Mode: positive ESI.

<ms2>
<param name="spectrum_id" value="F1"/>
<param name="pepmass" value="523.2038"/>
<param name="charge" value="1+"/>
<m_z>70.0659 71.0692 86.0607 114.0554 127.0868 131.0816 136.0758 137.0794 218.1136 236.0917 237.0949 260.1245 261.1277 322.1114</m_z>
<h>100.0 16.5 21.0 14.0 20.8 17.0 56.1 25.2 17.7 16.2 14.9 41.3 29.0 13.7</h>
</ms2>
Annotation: Likely formula C23H30N4O10 ([M+H]+, ion C23H31N4O10+). Confidence 0.88. RT 533 s.
Ranked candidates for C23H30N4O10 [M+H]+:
- O=C(O)CCC(=O)NC(Cc1ccc(O)cc1)C(=O)NCC(=O)N1CCCC1C(=O)NC(CO)C(=O)O (in silico), p=0.18
- none of these, p=0.82

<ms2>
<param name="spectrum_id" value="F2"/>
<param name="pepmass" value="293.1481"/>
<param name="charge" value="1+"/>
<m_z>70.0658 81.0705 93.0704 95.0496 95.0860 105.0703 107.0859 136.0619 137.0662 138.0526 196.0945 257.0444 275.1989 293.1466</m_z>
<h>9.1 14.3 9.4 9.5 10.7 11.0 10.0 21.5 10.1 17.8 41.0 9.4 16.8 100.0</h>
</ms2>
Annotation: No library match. No formula scored well. Small ions: 136.0619 C5H6N5+, 107.0859 C8H11+, 105.0703 C8H9+, 95.0860 C7H11+, 95.0496 C6H7O+, 93.0704 C7H9+. Commonly read as 136.0619 (protonated adenine), though other structures fit. RT 535 s.

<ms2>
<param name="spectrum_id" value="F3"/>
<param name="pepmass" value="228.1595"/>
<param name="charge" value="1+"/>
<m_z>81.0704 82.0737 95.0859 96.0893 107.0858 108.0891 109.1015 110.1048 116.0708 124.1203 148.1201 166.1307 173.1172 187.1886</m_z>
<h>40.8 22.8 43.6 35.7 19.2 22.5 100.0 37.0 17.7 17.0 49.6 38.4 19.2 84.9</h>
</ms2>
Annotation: The ion is C12H22NO3+. Much of the strong signal is not assigned to this ion. RT 537 s.

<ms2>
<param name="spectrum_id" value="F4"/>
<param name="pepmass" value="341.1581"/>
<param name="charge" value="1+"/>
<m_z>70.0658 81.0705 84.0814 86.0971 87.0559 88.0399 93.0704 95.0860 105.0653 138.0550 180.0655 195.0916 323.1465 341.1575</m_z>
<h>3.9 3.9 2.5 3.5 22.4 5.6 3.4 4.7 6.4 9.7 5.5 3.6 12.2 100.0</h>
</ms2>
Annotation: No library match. No formula scored well. Small ions: 138.0550 C7H8NO2+, 95.0860 C7H11+, 93.0704 C7H9+, 87.0559 C3H7N2O+. RT 538 s.

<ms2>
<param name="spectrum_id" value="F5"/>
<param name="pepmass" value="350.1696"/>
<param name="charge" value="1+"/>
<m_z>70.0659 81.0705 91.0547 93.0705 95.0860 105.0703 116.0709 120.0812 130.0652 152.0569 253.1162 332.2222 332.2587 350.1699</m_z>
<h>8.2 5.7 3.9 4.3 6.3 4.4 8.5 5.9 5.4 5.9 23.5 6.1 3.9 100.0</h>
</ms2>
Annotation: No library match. No formula scored well. Small ions: 130.0652 C9H8N+, 120.0812 C8H10N+, 116.0709 C5H10NO2+, 105.0703 C8H9+, 95.0860 C7H11+, 91.0547 C7H7+. Commonly read as 130.0652 (indole methylene), 120.0812 (phenylalanine immonium), 91.0547 (benzyl or tropylium), though other structures fit. RT 539 s.

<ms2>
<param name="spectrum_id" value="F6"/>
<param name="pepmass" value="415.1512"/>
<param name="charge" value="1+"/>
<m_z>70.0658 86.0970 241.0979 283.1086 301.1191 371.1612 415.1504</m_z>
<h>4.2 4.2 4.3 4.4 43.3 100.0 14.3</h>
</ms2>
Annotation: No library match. No formula scored well. Losses from the precursor: CO2 to 371.1612. RT 540 s.

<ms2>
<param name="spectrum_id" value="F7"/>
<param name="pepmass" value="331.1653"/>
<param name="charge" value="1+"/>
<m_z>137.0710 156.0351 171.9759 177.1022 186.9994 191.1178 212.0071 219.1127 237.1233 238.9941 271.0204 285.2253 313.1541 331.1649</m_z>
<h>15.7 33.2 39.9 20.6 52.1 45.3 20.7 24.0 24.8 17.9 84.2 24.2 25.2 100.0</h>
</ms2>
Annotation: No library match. No formula scored well. Losses from the precursor: H2O to 313.1541. Small ions: 137.0710 C7H9N2O+. RT 544 s.

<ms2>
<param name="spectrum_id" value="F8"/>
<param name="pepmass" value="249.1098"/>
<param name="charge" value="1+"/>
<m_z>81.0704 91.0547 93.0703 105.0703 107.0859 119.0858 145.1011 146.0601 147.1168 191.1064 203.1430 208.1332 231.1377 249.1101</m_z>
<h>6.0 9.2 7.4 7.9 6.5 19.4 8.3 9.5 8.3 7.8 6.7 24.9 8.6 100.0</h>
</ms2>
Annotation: Tentative composition C12H18NaO4+. Another ion of the same compound would help confirm this. Confidence 0.85. RT 547 s.

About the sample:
Species: Streptomyces clavuligerus
Run details: strain: ATCC 27064; genotype: wild type
Study: Streptomyces clavuligerus Lab
MassIVE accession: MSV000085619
